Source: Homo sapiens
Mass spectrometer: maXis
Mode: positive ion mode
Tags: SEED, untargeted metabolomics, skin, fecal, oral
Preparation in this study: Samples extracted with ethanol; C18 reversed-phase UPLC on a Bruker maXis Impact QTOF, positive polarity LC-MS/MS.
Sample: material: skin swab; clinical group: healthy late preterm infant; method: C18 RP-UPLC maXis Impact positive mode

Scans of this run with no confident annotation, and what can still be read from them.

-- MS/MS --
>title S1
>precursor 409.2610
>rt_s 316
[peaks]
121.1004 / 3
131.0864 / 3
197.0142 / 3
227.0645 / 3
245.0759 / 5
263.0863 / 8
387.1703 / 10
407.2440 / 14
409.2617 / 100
Ion formula probably C23H37O6+. This scan alone may not settle the call.

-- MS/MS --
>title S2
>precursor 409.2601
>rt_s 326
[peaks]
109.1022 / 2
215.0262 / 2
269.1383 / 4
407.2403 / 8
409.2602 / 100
Ion formula probably C23H37O6+. This scan alone may not settle the call.

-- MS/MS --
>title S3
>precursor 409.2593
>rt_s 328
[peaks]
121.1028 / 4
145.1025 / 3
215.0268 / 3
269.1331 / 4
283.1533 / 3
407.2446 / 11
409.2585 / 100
Ion formula probably C23H37O6+. This scan alone may not settle the call.
